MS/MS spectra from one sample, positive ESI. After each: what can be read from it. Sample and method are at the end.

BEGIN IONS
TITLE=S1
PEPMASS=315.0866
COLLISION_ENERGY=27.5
315.086 100 C17H15O6+ (precursor)
285.039 90 C15H9O6+
257.044 33 C14H9O5+
300.061 19
139.002 10
286.043 4
167.021 3
119.049 3
185.008 3
68.998 2
299.055 2
121.029 2
153.018 2
END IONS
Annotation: [M+H]+ of C17H14O6; a weak lead is Flavone + 2O + 2MeO, COc1c(-c2ccccc2)oc2c(OC)c(O)cc(O)c2c1=O or something close to it. Confidence 0.70.
Ranked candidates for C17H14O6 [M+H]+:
Flavone + 2O + 2MeO, COc1c(-c2ccccc2)oc2c(OC)c(O)cc(O)c2c1=O (23%)
not listed (77%)

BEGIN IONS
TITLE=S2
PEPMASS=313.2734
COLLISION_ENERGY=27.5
313.274 100 C19H37O3+ (precursor)
57.071 74 C4H9+
71.086 47 C5H11+
95.086 28 C7H11+
85.102 26 C6H13+
57.034 24 C3H5O+
81.071 20 C6H9+
83.086 15 C6H11+
67.055 15 C5H7+
69.071 14 C5H9+
109.102 13 C8H13+
55.055 10 C4H7+
97.102 7 C7H13+
257.247 7 C16H33O2+
123.117 5 C9H15+
239.237 4 C16H31O+
89.060 4
103.076 3
93.070 3
137.133 2
79.055 2
105.070 1
END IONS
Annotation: Likely the lipid MG 16:0 (C19H38O4, [M+H-H2O]+). Confidence 0.84.

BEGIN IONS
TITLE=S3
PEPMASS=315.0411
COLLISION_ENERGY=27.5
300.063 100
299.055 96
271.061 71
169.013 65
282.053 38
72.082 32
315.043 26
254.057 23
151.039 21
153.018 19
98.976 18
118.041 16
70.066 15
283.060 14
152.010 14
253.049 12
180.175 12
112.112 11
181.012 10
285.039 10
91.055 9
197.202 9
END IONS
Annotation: Low-mass fragments fit 112.112 C7H14N+.

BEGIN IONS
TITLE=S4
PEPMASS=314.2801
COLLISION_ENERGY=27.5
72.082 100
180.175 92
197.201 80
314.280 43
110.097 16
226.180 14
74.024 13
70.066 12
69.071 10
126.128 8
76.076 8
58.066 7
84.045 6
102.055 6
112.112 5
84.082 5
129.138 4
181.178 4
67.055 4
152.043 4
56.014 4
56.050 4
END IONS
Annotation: Low-mass fragments fit 126.128 C8H16N+, 112.112 C7H14N+, 110.097 C7H12N+, 102.055 C4H8NO2+, 84.045 C4H6NO+, 74.024 C2H4NO2+.

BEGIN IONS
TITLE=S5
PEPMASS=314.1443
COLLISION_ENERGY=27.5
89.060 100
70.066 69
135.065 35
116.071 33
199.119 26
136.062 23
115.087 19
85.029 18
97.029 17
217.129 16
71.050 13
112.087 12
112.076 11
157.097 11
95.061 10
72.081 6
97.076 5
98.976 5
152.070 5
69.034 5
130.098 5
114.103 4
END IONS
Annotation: Low-mass fragments fit 136.062 C5H6N5+, 135.065 C5H11O4+, 116.071 C5H10NO2+, 115.087 C5H11N2O+, 112.087 C5H10N3+, 112.076 C6H10NO+, 97.076 C5H9N2+, 97.029 C5H5O2+, 95.061 C5H7N2+, 89.060 C4H9O2+, 85.029 C4H5O2+, 72.081 C4H10N+.

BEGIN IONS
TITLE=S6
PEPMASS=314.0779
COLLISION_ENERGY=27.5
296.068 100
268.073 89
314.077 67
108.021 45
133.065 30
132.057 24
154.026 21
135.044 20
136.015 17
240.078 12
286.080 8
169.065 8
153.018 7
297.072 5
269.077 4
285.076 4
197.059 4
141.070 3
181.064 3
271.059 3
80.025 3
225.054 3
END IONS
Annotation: Precursor loses H2O to 296.068, CH2O2 to 268.073, C2H2O3 to 240.078. Ranked ion formulas (unconfirmed): C15H12N3O5+ (88% of fragment height). If right, neutral C15H11N3O5, [M+H]+. If C15H12N3O5+: fragments: 296.068 C15H10N3O4+, 268.073 C14H10N3O3+, 197.059 C13H9O2+, 169.065 C12H9O+, 153.018 C7H5O4+, 135.044 C8H7O2+, 133.065 C9H9O+.

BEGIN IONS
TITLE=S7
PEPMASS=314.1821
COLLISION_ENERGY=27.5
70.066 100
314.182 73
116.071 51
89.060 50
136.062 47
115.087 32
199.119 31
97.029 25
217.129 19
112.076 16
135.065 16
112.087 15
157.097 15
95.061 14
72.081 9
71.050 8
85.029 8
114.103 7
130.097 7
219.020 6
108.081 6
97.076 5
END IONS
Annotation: Low-mass fragments fit 157.097 C7H13N2O2+, 136.062 C5H6N5+, 130.097 C5H12N3O+, 115.087 C5H11N2O+, 114.103 C5H12N3+, 112.087 C5H10N3+, 112.076 C6H10NO+, 108.081 C7H10N+, 97.076 C5H9N2+, 97.029 C5H5O2+, 95.061 C5H7N2+, 89.060 C4H9O2+, 85.029 C4H5O2+, 72.081 C4H10N+.

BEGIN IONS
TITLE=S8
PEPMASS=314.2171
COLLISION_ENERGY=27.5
59.050 100 C3H7O+
103.076 85 C5H11O2+ (piece *CCOCCOC)
89.060 62 C4H9O2+
133.086 33 C6H13O3+
297.191 33 C13H29O7+
147.101 24 C7H15O3+ (piece *CCOCCOCCOC)
177.112 11
87.045 6 C4H7O2+
151.039 6
152.043 5
180.065 5
86.061 5
212.092 4
253.164 3
107.071 3
81.070 3
67.055 2
70.066 2
84.045 2
86.097 2
84.081 2
230.102 2
END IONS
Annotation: Likely hexaethylene glycol monomethyl ether, COCCOCCOCCOCCOCCOCCO (C13H28O7, [M+NH4]+). Class: Organooxygen compounds. Confidence 0.77.
Ranked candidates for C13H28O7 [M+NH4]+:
hexaethylene glycol monomethyl ether, COCCOCCOCCOCCOCCOCCO (77%)
not listed (23%)

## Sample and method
Source given for the study: Scutellaria barbata
Acquired on: Q Exactive
Title: Reference metabolome of Scutellaria barbata, several tissues, redundant spectra removed
